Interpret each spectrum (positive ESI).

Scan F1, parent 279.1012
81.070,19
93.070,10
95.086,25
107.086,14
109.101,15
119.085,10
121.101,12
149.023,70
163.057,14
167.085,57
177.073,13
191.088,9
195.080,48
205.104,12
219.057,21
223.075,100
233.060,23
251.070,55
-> Formula candidates: C18H15O3+ (score 0.83, explains 70%); C10H19N2O5S+ (score 0.14, explains 83%). If C18H15O3+: fragments: 251.070 C16H11O3+, 233.060 C16H9O2+, 223.075 C15H11O2+, 195.080 C14H11O+, 167.085 C13H11+, 149.023 C8H5O3+, 93.070 C7H9+, 81.070 C6H9+. Losses from the precursor: C2H4 to 251.070, C2H6O to 233.060. Eluted at 614 s.

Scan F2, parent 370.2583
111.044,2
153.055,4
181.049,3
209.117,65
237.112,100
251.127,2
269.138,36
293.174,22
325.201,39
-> Ion formula probably C20H36NO5+. Eluted at 604 s.
Annotated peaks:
m/z 209.117 C12H17O3+
m/z 269.138 C14H21O5+
m/z 293.174 C17H25O4+ loss of C3H11NO
m/z 325.201 C18H29O5+ loss of C2H7N

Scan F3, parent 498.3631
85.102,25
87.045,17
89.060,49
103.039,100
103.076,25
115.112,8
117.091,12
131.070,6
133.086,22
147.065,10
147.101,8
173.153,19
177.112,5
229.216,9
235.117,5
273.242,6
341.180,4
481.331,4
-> Tentatively CCCCCCCCCCOCCOCCOCCOCCOCCOCCOCC(=O)O or a related isomer (C24H48O9, [M+NH4]+). Eluted at 618 s.
Candidates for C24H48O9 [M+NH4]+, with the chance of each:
69% CCCCCCCCCCOCCOCCOCCOCCOCCOCCOCC(=O)O
31% none of these
Annotated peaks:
m/z 85.102 C6H13+
m/z 87.045 C4H7O2+
m/z 89.060 C4H9O2+
m/z 103.039 C4H7O3+
m/z 103.076 C5H11O2+
m/z 115.112 C7H15O+
m/z 117.091 C6H13O2+
m/z 131.070 C6H11O3+
m/z 133.086 C6H13O3+
m/z 147.065 C6H11O4+
m/z 147.101 C7H15O3+
m/z 173.153 C10H21O2+
m/z 177.112 C8H17O4+
m/z 229.216 C14H29O2+
m/z 235.117 C10H19O6+
m/z 273.242 C16H33O3+
m/z 341.180 C14H29O9+

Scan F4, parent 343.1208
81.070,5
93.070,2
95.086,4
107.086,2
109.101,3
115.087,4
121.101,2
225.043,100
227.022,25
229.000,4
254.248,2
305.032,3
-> Reads as siloxane background ion. Eluted at 610 s.

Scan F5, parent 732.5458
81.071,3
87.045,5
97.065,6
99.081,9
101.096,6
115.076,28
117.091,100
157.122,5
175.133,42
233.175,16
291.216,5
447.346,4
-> Likely PPG (12), CC(O)COC(C)COC(C)COC(C)COC(C)COC(C)COC(C)COC(C)COC(C)COC(C)COC(C)COC(C)CO (C36H74O13, [M+NH4]+). Likely class: Organooxygen compounds. Eluted at 594 s.
Candidates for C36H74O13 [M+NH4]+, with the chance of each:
89% PPG (12), CC(O)COC(C)COC(C)COC(C)COC(C)COC(C)COC(C)COC(C)COC(C)COC(C)COC(C)COC(C)CO
11% none of these
Annotated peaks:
m/z 87.045 C4H7O2+
m/z 97.065 C6H9O+
m/z 99.081 C6H11O+
m/z 101.096 C6H13O+
m/z 115.076 C6H11O2+
m/z 117.091 C6H13O2+
m/z 157.122 C9H17O2+
m/z 175.133 C9H19O3+
m/z 233.175 C12H25O4+

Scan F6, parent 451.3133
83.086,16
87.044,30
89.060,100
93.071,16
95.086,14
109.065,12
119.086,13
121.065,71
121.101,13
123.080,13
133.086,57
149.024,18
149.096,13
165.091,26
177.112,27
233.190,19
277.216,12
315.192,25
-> Small ions: 133.086 C6H13O3+, 123.080 C8H11O+, 121.101 C9H13+, 121.065 C8H9O+, 119.086 C9H11+, 109.065 C7H9O+, 95.086 C7H11+, 89.060 C4H9O2+, 87.044 C4H7O2+, 83.086 C6H11+. Possible markers: 133.086 (polyethylene glycol unit), 89.060 (polyethylene glycol unit). Eluted at 616 s.

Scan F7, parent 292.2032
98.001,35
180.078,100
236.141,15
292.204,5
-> Ion C14H31NO3P+, likely [M+H]+ of C14H30NO3P; structure open. Likely class: Organic phosphoric acids and derivatives. Eluted at 613 s.
Candidates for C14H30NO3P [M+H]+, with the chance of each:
10% N-[bis[(2-methylpropan-2-yl)oxy]phosphoryl]cyclohexanamine, CC(C)(C)OP(=O)(NC1CCCCC1)OC(C)(C)C
7% N-dibutoxyphosphorylcyclohexanamine, CCCCOP(=O)(NC1CCCCC1)OCCCC
83% none of these
Annotated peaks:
m/z 180.078 C6H15NO3P+
m/z 236.141 C10H23NO3P+ loss of C4H8
m/z 292.204 C14H31NO3P+ (precursor)

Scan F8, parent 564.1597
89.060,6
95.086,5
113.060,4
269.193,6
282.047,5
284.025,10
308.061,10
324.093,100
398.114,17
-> Small ions: 89.060 C4H9O2+. Eluted at 615 s.

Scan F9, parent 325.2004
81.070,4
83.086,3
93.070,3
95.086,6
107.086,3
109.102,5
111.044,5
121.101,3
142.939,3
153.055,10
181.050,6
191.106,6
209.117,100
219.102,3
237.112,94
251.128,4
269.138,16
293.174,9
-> Ion C18H29O5+, likely [M+H]+ of C18H28O5; structure open. Eluted at 609 s.
Annotated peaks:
m/z 81.070 C6H9+
m/z 95.086 C7H11+
m/z 109.102 C8H13+
m/z 111.044 C6H7O2+
m/z 153.055 C8H9O3+
m/z 181.050 C9H9O4+
m/z 191.106 C12H15O2+
m/z 209.117 C12H17O3+
m/z 237.112 C13H17O4+ loss of C5H12O
m/z 251.128 C14H19O4+ loss of C4H10O
m/z 269.138 C14H21O5+ loss of C4H8

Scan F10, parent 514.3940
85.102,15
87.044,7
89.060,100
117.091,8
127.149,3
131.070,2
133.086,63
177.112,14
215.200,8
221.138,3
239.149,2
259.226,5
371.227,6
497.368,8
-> Tentatively CCCCCCCCCOCCOCCOCCOCCOCCOCCOCCOCCO (C25H52O9, [M+NH4]+). Likely class: Organooxygen compounds. Eluted at 600 s.
Candidates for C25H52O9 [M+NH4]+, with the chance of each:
65% CCCCCCCCCOCCOCCOCCOCCOCCOCCOCCOCCO
35% none of these
Annotated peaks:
m/z 85.102 C6H13+
m/z 87.044 C4H7O2+
m/z 89.060 C4H9O2+
m/z 117.091 C6H13O2+
m/z 133.086 C6H13O3+
m/z 177.112 C8H17O4+
m/z 215.200 C13H27O2+
m/z 371.227 C16H35O9+
m/z 497.368 C25H53O9+ loss of NH3

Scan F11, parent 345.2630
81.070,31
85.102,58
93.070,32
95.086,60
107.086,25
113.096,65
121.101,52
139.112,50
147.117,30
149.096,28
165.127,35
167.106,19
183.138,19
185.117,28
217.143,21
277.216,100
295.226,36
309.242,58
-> Tentatively the lipid FA 18:1;O3 methyl ester (C19H36O5, [M+H]+). Eluted at 604 s.
Annotated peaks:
m/z 81.070 C6H9+
m/z 85.102 C6H13+
m/z 93.070 C7H9+
m/z 95.086 C7H11+
m/z 107.086 C8H11+
m/z 113.096 C7H13O+
m/z 121.101 C9H13+
m/z 139.112 C9H15O+
m/z 147.117 C11H15+
m/z 149.096 C10H13O+
m/z 165.127 C11H17O+
m/z 167.106 C10H15O2+
m/z 183.138 C11H19O2+
m/z 185.117 C10H17O3+
m/z 217.143 C11H21O4+
m/z 277.216 C18H29O2+ loss of CH8O3
m/z 295.226 C18H31O3+ loss of CH6O2
m/z 309.242 C19H33O3+ loss of 2 H2O

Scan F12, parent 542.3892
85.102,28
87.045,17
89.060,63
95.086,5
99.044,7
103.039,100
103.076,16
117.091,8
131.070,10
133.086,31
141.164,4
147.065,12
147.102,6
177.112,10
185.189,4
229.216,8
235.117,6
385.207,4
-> Tentatively CCCCCCCCCCOCCOCCOCCOCCOCCOCCOCCOCC(=O)O or a related isomer (C26H52O10, [M+NH4]+). Eluted at 618 s.
Candidates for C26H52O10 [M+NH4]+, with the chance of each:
59% CCCCCCCCCCOCCOCCOCCOCCOCCOCCOCCOCC(=O)O
41% none of these
Annotated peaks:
m/z 85.102 C6H13+
m/z 87.045 C4H7O2+
m/z 89.060 C4H9O2+
m/z 95.086 C7H11+
m/z 99.044 C5H7O2+
m/z 103.039 C4H7O3+
m/z 103.076 C5H11O2+
m/z 117.091 C6H13O2+
m/z 131.070 C6H11O3+
m/z 133.086 C6H13O3+
m/z 147.065 C6H11O4+
m/z 147.102 C7H15O3+
m/z 177.112 C8H17O4+
m/z 229.216 C14H29O2+
m/z 235.117 C10H19O6+

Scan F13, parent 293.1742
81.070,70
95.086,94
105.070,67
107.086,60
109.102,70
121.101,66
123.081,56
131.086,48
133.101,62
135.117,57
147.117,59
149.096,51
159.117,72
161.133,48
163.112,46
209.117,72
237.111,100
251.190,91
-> Ion formula probably C17H25O4+. Eluted at 606 s.
Annotated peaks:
m/z 81.070 C6H9+
m/z 95.086 C7H11+
m/z 105.070 C8H9+
m/z 107.086 C8H11+
m/z 109.102 C8H13+
m/z 121.101 C9H13+
m/z 123.081 C8H11O+
m/z 131.086 C10H11+
m/z 133.101 C10H13+
m/z 135.117 C10H15+
m/z 147.117 C11H15+
m/z 149.096 C10H13O+
m/z 159.117 C12H15+
m/z 161.133 C12H17+
m/z 163.112 C11H15O+
m/z 209.117 C12H17O3+ loss of C5H8O

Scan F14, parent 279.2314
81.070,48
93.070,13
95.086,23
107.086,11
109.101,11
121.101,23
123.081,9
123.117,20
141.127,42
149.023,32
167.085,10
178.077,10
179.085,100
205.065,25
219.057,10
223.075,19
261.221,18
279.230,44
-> Composition C18H31O2+; not identified further. Eluted at 616 s.
Annotated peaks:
m/z 81.070 C6H9+
m/z 93.070 C7H9+
m/z 95.086 C7H11+
m/z 107.086 C8H11+
m/z 109.101 C8H13+
m/z 121.101 C9H13+
m/z 123.081 C8H11O+
m/z 123.117 C9H15+
m/z 141.127 C9H17O+
m/z 261.221 C18H29O+ loss of H2O
m/z 279.230 C18H31O2+ (precursor)

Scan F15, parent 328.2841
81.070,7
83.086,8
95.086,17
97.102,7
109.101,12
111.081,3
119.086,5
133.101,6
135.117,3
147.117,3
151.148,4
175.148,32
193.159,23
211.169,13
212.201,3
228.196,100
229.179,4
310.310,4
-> Composition C19H38NO3+; not identified further. A better scan would help confirm this. Eluted at 615 s.
Annotated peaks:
m/z 81.070 C6H9+
m/z 83.086 C6H11+
m/z 95.086 C7H11+
m/z 97.102 C7H13+
m/z 109.101 C8H13+
m/z 119.086 C9H11+
m/z 133.101 C10H13+
m/z 175.148 C13H19+
m/z 211.169 C13H23O2+
m/z 228.196 C13H26NO2+

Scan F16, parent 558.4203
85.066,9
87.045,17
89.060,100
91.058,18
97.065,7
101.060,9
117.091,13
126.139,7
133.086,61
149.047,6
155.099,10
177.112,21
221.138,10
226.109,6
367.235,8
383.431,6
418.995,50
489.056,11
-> Ion formula probably C27H60NO10+. Likely class: Organooxygen compounds. Eluted at 601 s.
Candidates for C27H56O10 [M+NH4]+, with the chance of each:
31% CCCCCCCCCOCCOCCOCCOCCOCCOCCOCCOCCOCCO
69% none of these
Annotated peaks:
m/z 85.066 C5H9O+
m/z 87.045 C4H7O2+
m/z 89.060 C4H9O2+
m/z 97.065 C6H9O+
m/z 101.060 C5H9O2+
m/z 117.091 C6H13O2+
m/z 133.086 C6H13O3+
m/z 177.112 C8H17O4+
m/z 221.138 C10H21O5+

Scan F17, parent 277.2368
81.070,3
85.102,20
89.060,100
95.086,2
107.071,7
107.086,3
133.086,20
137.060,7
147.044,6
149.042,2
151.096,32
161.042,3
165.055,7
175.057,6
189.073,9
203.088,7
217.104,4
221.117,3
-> Likely 2-[2-(2-nonoxyethoxy)ethoxy]ethanol, CCCCCCCCCOCCOCCOCCO (C15H32O4, [M+H]+). Likely class: Organooxygen compounds. Eluted at 600 s.
Candidates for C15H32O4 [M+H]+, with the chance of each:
71% 2-[2-(2-nonoxyethoxy)ethoxy]ethanol, CCCCCCCCCOCCOCCOCCO
3% 2-[2-[2-(2-methyloctoxy)ethoxy]ethoxy]ethanol, CCCCCCC(C)COCCOCCOCCO
26% none of these
Annotated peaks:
m/z 85.102 C6H13+ (*CCCCCC)
m/z 107.071 C4H11O3+ (*OCCOCCO)
m/z 151.096 C6H15O4+ (*OCCOCCOCCO)

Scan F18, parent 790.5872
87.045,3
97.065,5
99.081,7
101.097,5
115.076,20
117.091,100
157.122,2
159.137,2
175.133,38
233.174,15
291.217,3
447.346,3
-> Likely CC(O)COC(C)COC(C)COC(C)COC(C)COC(C)COC(C)COC(C)COC(C)COC(C)COC(C)COC(C)COC(C)CO (C39H80O14, [M+NH4]+). Likely class: Organooxygen compounds. Eluted at 606 s.
Candidates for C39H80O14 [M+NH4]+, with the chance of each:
76% CC(O)COC(C)COC(C)COC(C)COC(C)COC(C)COC(C)COC(C)COC(C)COC(C)COC(C)COC(C)COC(C)CO
24% none of these
Annotated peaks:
m/z 97.065 C6H9O+
m/z 99.081 C6H11O+
m/z 101.097 C6H13O+
m/z 115.076 C6H11O2+
m/z 117.091 C6H13O2+
m/z 175.133 C9H19O3+
m/z 233.174 C12H25O4+

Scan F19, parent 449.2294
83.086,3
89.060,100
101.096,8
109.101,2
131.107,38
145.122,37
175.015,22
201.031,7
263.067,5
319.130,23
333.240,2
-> Ion C21H38O8P+, likely [M+H]+ of C21H37O8P; structure open. Eluted at 596 s.
Candidates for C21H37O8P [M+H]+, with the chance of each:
21% CCCCOCCOCCOP(=O)(OCCOCCOCCC)Oc1ccccc1 (in silico)
79% none of these
Annotated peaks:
m/z 89.060 C4H9O2+
m/z 101.096 C6H13O+
m/z 131.107 C7H15O2+
m/z 145.122 C8H17O2+
m/z 175.015 C6H8O4P+
m/z 201.031 C8H10O4P+
m/z 319.130 C14H24O6P+

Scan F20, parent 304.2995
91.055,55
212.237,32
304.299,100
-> Benzododecinium, CCCCCCCCCCCC[N+](C)(C)Cc1ccccc1 or a close isomer (C21H38N, [M]+). Likely class: Benzene and substituted derivatives. Eluted at 599 s.
Candidates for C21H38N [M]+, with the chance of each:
97% Benzododecinium, CCCCCCCCCCCC[N+](C)(C)Cc1ccccc1
3% none of these
Annotated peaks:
m/z 91.055 C7H7+
m/z 212.237 C14H30N+ loss of C7H8
m/z 304.299 C21H38N+ (precursor)

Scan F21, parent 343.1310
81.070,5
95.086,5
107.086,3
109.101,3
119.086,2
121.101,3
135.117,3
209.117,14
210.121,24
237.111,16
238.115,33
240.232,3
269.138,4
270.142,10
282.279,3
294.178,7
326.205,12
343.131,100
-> Small ions: 135.117 C10H15+, 121.101 C9H13+, 119.086 C9H11+, 109.101 C8H13+, 107.086 C8H11+, 95.086 C7H11+, 81.070 C6H9+. Eluted at 603 s.

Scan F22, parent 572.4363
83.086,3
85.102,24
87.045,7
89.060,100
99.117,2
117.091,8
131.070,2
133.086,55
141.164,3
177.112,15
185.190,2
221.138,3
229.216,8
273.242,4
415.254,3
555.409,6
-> Tentatively CCCCCCCCCCOCCOCCOCCOCCOCCOCCOCCOCCOCCO or a related isomer (C28H58O10, [M+NH4]+). Likely class: Organooxygen compounds. Eluted at 617 s.
Candidates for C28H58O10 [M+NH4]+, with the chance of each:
52% CCCCCCCCCCOCCOCCOCCOCCOCCOCCOCCOCCOCCO
4% CC(C)CCCCCCCOCCOCCOCCOCCOCCOCCOCCOCCOCCO
44% none of these
Annotated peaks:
m/z 85.102 C6H13+
m/z 87.045 C4H7O2+
m/z 89.060 C4H9O2+
m/z 117.091 C6H13O2+
m/z 133.086 C6H13O3+
m/z 177.112 C8H17O4+
m/z 229.216 C14H29O2+
m/z 273.242 C16H33O3+

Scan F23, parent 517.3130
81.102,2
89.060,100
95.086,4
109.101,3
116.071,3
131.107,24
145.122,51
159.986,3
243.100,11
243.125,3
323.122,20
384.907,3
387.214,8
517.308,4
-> Ion C23H50O10P+, likely [M+H]+ of C23H49O10P; structure open. Eluted at 606 s.
Candidates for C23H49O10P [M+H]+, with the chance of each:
16% CCCCOCCOCCOP(=O)(OCCOCCOCCC)OCCOCCOCCCC (in silico)
84% none of these
Annotated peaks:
m/z 89.060 C4H9O2+
m/z 131.107 C7H15O2+
m/z 145.122 C8H17O2+
m/z 243.100 C8H20O6P+
m/z 387.214 C16H36O8P+
m/z 517.308 C23H50O10P+ (precursor)

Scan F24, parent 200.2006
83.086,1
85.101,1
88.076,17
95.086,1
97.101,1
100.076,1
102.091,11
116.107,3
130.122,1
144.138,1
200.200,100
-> [M+H]+ of C12H25NO; probably Dodecanamide, CCCCCCCCCCCC(N)=O or a near isomer. Eluted at 605 s.
Candidates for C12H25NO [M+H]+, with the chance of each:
82% Dodecanamide, CCCCCCCCCCCC(N)=O
18% none of these
Annotated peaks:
m/z 83.086 C6H11+
m/z 88.076 C4H10NO+
m/z 100.076 C5H10NO+
m/z 102.091 C5H12NO+ loss of C7H14
m/z 116.107 C6H14NO+ loss of C6H12
m/z 130.122 C7H16NO+ loss of C5H10
m/z 200.200 C12H26NO+ (precursor)

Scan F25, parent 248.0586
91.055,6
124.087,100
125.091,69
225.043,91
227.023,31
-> Reads as siloxane background ion. Eluted at 611 s.

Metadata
Source given for the study: environmental samples
MS platform: Q Exactive
This injection: depth (m): 10; setting: reef; material: seawater dissolved organic matter; method: C18 reverse phase, Q Exactive; extract: solid phase extraction (PPL), methanol elution
Dataset: DOM samples from Aruba 2019
